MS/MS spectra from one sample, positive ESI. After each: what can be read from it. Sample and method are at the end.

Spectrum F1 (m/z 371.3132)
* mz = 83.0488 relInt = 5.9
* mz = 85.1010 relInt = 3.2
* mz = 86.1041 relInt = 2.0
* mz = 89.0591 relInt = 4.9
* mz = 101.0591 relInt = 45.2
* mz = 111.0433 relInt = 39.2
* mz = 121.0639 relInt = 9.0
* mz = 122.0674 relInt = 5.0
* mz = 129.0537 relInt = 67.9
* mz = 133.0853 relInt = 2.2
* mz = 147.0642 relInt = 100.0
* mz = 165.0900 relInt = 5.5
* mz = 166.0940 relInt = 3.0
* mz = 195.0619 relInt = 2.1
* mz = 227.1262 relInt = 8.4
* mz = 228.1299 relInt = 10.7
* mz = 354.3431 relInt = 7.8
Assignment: Tentatively Di(2-ethylhexyl) adipate, CCCCC(CC)COC(=O)CCCCC(=O)OCC(CC)CCCC (C22H42O4, [M+H]+). Elutes at 11.7 min.
Possible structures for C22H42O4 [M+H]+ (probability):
- 69% Di(2-ethylhexyl) adipate, CCCCC(CC)COC(=O)CCCCC(=O)OCC(CC)CCCC
- 5% bis(2,2,4-trimethylpentyl) hexanedioate, CC(C)CC(C)(C)COC(=O)CCCCC(=O)OCC(C)(C)CC(C)C
- 4% Dioctyl adipate, CCCCCCCCOC(=O)CCCCC(=O)OCCCCCCCC
- 22% something else
Peak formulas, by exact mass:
- 83.0488 C5H7O+
- 101.0591 C5H9O2+
- 111.0433 C6H7O2+
- 121.0639 C8H9O+
- 129.0537 C6H9O3+
- 147.0642 C6H11O4+
- 165.0900 C10H13O2+

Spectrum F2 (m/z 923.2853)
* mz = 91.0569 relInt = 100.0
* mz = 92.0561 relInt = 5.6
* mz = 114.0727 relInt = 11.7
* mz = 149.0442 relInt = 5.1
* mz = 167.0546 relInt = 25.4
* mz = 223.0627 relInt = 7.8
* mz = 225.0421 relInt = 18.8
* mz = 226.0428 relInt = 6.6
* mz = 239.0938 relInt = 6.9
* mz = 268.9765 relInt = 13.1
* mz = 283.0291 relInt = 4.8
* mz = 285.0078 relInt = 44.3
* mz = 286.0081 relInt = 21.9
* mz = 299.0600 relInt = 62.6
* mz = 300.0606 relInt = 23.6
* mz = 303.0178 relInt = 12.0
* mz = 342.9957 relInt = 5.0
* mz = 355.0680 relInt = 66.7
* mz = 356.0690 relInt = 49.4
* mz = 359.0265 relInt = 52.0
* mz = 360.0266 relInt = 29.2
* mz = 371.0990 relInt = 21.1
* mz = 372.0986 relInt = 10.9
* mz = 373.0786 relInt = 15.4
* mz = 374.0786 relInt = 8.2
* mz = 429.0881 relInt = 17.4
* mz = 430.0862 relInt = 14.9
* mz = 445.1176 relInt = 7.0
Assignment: Reads as siloxane background ion. Elutes at 12.8 min.

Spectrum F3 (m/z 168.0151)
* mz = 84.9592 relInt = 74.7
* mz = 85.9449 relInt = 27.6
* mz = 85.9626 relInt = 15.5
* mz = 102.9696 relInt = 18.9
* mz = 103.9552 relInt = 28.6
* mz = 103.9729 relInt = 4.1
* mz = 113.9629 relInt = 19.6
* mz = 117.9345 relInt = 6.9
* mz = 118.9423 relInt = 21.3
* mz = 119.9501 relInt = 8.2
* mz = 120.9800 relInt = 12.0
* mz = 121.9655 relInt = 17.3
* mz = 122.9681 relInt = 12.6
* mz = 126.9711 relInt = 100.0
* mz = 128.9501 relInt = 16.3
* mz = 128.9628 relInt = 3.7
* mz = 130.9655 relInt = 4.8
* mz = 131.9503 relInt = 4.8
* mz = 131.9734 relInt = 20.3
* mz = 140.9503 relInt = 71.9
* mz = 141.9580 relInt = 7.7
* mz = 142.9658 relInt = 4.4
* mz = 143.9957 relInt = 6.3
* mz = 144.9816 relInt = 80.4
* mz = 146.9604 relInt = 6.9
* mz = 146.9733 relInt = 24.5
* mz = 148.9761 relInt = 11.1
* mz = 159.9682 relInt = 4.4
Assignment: Reads as inorganic or metal-containing ion. Elutes at 13.1 min.

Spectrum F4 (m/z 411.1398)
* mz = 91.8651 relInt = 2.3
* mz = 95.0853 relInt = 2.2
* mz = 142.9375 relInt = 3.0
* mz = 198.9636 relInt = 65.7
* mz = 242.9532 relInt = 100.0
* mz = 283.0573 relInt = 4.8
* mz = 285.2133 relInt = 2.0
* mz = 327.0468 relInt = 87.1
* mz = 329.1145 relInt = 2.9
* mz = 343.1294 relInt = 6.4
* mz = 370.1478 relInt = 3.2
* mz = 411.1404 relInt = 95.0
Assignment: Formula candidates: C15H27N2O9S+ 0.27. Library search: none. Elutes at 12.9 min.

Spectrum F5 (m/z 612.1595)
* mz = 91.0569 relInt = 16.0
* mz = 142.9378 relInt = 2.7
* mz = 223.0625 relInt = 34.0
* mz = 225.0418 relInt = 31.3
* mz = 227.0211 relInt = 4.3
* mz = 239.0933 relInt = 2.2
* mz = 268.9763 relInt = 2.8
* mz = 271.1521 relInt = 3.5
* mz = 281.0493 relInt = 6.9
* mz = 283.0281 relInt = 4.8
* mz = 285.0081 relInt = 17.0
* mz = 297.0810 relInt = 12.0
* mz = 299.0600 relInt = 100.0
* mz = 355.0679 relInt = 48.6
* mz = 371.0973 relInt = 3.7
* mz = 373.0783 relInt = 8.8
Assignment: Reads as siloxane background ion. Elutes at 12.2 min.

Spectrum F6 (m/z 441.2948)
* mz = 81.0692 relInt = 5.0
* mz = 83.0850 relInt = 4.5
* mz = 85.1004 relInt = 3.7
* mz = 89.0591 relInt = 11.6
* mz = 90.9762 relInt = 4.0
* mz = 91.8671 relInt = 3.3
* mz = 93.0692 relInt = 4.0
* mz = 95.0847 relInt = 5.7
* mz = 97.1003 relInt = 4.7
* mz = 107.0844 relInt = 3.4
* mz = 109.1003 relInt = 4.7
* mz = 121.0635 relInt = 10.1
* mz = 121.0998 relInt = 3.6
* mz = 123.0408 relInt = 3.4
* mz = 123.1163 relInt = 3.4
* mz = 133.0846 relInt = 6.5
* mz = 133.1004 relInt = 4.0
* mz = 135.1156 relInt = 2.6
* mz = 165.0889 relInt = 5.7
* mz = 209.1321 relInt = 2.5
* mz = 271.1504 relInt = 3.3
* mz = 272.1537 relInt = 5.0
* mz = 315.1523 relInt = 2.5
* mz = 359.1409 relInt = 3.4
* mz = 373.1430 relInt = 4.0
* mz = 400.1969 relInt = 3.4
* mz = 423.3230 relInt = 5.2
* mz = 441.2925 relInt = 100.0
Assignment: Best ion formula, uncertain: C26H42NaO4+. Elutes at 12.0 min.
Possible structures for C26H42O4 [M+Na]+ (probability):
- 24% Maxacalcitol, C=C1C(=CC=C2CCCC3(C)C2CCC3C(C)OCCC(C)(C)O)CC(O)CC1O
- 76% something else
Peak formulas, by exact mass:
- 81.0692 C6H9+
- 83.0850 C6H11+
- 85.1004 C6H13+
- 93.0692 C7H9+
- 95.0847 C7H11+
- 97.1003 C7H13+
- 107.0844 C8H11+
- 109.1003 C8H13+
- 121.0635 C8H9O+
- 121.0998 C9H13+
- 123.0408 C5H8NaO2+
- 123.1163 C9H15+
- 133.1004 C10H13+
- 135.1156 C10H15+
- 209.1321 C16H17+
- 441.2925 precursor

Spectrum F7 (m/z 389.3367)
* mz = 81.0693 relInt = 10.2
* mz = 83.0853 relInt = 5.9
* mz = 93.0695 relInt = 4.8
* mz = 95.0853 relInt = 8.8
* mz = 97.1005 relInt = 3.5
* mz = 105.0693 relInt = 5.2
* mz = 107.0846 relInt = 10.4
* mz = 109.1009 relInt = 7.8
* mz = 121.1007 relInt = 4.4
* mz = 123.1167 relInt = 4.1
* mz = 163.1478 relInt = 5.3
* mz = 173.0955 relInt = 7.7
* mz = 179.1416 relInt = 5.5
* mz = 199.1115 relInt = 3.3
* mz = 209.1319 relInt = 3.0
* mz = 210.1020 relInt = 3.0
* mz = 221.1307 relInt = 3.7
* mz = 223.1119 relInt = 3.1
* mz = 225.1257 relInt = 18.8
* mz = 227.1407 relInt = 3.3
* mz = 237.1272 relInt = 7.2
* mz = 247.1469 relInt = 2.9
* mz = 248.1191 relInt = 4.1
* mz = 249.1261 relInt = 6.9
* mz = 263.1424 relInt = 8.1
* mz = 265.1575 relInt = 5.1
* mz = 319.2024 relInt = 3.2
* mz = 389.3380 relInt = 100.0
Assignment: Small ions: 121.1007 C9H13+, 109.1009 C8H13+, 107.0846 C8H11+, 105.0693 C8H9+, 97.1005 C7H13+, 95.0853 C7H11+, 93.0695 C7H9+, 83.0853 C6H11+, 81.0693 C6H9+. No confident formula. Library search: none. Elutes at 12.0 min.

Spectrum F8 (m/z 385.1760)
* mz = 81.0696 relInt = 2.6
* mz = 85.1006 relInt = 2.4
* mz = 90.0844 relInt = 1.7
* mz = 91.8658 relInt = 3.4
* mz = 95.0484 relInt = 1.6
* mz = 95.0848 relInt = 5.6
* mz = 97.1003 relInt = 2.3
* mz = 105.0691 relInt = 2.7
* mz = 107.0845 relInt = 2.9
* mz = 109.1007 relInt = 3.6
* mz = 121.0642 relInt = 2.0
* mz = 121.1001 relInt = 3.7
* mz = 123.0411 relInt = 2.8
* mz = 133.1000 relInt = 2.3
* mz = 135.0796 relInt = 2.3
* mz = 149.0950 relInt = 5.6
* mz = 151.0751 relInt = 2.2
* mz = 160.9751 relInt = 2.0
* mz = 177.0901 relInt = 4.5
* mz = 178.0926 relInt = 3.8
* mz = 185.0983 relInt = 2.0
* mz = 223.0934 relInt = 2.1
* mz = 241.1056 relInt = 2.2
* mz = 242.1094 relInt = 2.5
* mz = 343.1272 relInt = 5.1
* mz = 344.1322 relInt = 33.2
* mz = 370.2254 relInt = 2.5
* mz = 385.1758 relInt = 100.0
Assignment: Small ions: 149.0950 C10H13O+, 135.0796 C9H11O+, 133.1000 C10H13+, 121.1001 C9H13+, 121.0642 C8H9O+, 109.1007 C8H13+, 107.0845 C8H11+, 105.0691 C8H9+, 97.1003 C7H13+, 95.0848 C7H11+, 85.1006 C6H13+, 81.0696 C6H9+. No confident formula. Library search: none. Elutes at 11.6 min.

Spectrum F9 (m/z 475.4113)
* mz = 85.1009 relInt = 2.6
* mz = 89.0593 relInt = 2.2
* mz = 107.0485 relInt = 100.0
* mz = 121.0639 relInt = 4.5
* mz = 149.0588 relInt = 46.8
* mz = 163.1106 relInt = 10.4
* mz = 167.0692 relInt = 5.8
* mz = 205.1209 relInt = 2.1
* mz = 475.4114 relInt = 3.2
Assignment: Likely octadecyl 3-(3-tert-butyl-4-hydroxyphenyl)propanoate, CCCCCCCCCCCCCCCCCCOC(=O)CCc1ccc(O)c(C(C)(C)C)c1 or a close isomer (C31H54O3, [M+H]+). Elutes at 12.1 min.
Possible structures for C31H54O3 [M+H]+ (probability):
- 71% octadecyl 3-(3-tert-butyl-4-hydroxyphenyl)propanoate, CCCCCCCCCCCCCCCCCCOC(=O)CCc1ccc(O)c(C(C)(C)C)c1
- 4% tetradecyl 3-(3,5-ditert-butyl-4-hydroxyphenyl)propanoate, CCCCCCCCCCCCCCOC(=O)CCc1cc(C(C)(C)C)c(O)c(C(C)(C)C)c1
- 25% something else
Peak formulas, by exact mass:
- 107.0485 C7H7O+
- 121.0639 C8H9O+
- 149.0588 C9H9O2+
- 163.1106 C11H15O+
- 167.0692 C9H11O3+
- 475.4114 precursor

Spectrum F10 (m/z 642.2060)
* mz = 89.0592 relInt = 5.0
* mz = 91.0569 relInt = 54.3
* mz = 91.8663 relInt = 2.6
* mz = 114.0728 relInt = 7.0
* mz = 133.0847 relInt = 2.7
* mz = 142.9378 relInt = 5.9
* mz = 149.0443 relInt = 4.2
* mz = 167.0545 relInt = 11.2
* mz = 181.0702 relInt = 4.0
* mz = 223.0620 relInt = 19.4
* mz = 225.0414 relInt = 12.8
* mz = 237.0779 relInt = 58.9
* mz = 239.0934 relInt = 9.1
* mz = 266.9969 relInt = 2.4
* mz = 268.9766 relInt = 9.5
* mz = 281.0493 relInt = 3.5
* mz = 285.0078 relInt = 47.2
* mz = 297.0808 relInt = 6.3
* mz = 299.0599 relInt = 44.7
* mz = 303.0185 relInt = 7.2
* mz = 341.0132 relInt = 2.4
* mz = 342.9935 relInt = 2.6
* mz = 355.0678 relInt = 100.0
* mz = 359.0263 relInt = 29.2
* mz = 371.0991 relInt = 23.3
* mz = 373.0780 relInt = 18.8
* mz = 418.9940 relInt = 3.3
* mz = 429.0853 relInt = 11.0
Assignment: Reads as siloxane background ion. Elutes at 12.2 min.

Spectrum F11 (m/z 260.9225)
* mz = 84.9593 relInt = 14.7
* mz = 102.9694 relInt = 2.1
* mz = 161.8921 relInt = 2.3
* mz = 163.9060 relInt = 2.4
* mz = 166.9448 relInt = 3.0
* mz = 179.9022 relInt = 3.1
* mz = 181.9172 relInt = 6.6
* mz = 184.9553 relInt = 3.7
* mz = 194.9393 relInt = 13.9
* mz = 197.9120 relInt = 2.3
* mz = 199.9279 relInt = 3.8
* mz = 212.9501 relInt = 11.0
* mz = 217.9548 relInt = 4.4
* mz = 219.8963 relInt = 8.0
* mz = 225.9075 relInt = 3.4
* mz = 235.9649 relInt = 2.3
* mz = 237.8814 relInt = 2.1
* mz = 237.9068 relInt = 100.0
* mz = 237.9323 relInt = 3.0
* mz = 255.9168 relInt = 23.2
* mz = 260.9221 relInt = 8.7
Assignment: Reads as inorganic or metal-containing ion. Elutes at 14.6 min.

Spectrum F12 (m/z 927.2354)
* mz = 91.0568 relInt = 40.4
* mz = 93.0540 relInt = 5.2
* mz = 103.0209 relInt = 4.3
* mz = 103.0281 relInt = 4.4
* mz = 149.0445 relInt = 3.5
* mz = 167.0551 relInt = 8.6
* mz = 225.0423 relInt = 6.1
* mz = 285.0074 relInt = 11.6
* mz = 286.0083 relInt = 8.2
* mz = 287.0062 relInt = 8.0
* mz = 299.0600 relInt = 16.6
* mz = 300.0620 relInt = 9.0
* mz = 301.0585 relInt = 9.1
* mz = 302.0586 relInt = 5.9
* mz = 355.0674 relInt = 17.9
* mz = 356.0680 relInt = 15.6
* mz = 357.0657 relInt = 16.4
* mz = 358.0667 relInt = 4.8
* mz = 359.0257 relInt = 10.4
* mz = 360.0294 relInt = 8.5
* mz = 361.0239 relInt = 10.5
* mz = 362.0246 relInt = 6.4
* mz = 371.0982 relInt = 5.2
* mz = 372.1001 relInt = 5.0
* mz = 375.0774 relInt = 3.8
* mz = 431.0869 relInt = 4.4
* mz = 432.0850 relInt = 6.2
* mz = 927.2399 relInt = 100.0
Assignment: Reads as siloxane background ion. Elutes at 13.0 min.

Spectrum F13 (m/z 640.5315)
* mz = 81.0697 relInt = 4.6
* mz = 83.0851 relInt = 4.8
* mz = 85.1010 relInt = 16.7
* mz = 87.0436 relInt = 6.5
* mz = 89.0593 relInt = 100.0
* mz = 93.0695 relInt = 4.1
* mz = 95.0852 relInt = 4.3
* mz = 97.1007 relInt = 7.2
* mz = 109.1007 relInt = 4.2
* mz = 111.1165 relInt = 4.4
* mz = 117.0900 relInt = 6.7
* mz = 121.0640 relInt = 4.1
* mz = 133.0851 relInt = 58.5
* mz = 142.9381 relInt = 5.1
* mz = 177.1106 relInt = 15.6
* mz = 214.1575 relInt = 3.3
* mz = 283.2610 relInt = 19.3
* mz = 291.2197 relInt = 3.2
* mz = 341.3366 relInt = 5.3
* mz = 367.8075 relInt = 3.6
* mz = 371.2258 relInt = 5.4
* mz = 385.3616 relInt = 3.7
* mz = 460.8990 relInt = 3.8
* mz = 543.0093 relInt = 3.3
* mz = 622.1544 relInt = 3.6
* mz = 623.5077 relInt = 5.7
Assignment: Tentatively CCCCCCCCCCCCCCCCCCOCCOCCOCCOCCOCCOCCOCCOCCO or a related isomer (C34H70O9, [M+NH4]+). Elutes at 12.2 min.
Possible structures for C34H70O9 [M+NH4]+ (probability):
- 61% CCCCCCCCCCCCCCCCCCOCCOCCOCCOCCOCCOCCOCCOCCO
- 39% something else
Peak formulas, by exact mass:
- 81.0697 C6H9+
- 83.0851 C6H11+
- 85.1010 C6H13+
- 87.0436 C4H7O2+
- 93.0695 C7H9+
- 95.0852 C7H11+
- 97.1007 C7H13+
- 109.1007 C8H13+
- 111.1165 C8H15+
- 117.0900 C6H13O2+
- 121.0640 C8H9O+
- 283.2610 C18H35O2+
- 371.2258 C16H35O9+

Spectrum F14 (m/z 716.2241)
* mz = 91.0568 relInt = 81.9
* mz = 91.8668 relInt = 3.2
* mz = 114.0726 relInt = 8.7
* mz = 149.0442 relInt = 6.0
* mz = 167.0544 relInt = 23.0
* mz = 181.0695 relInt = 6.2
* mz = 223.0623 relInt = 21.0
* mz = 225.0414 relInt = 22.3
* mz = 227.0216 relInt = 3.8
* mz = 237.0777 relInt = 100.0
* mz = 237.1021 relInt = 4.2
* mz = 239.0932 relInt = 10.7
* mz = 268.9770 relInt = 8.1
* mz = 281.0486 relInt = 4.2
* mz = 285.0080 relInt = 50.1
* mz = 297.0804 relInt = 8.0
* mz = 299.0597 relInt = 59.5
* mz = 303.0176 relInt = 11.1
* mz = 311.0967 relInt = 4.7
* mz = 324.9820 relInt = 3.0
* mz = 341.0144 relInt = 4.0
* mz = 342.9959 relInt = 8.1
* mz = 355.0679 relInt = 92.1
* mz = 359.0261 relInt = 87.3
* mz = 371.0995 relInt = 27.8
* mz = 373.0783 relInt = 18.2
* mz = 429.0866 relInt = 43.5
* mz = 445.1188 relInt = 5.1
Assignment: Reads as siloxane background ion. Elutes at 13.0 min.

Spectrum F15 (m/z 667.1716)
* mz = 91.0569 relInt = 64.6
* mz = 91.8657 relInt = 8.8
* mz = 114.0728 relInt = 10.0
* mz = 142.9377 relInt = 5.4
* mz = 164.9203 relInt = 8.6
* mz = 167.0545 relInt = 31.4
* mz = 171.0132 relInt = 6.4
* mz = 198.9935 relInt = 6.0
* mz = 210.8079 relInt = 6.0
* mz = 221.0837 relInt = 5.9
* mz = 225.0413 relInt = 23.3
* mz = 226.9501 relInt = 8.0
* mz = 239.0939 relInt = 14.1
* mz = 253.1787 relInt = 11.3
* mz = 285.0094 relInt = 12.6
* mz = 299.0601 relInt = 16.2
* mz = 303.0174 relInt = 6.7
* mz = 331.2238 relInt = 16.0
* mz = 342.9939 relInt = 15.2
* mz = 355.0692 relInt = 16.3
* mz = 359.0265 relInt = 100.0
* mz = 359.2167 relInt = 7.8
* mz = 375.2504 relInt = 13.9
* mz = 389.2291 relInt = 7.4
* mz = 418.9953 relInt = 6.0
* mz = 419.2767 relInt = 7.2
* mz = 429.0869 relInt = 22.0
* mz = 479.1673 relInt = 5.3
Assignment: Reads as siloxane background ion. Elutes at 11.9 min.

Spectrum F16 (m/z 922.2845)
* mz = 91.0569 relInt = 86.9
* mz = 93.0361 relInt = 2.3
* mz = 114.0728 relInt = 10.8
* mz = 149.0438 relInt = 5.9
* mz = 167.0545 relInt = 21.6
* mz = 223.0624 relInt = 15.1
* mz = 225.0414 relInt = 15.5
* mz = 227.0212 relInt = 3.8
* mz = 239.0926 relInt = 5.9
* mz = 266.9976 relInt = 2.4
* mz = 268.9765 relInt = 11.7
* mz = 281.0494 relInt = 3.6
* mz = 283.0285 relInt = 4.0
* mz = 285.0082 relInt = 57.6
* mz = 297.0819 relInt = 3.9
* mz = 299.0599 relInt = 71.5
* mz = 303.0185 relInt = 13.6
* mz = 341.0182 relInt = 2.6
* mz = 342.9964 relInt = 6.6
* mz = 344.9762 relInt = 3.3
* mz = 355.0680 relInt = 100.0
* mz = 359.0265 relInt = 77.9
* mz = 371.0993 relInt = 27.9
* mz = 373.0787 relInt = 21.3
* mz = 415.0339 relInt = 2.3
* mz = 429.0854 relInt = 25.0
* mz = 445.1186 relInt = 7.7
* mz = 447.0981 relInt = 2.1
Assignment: Reads as siloxane background ion. Elutes at 12.9 min.

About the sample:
Source given for the study: environmental samples
MS platform: Q Exactive
Sample: bloom: 3; material: sea spray aerosol; setting: BEAST 2018 mesocosm experiment
Study: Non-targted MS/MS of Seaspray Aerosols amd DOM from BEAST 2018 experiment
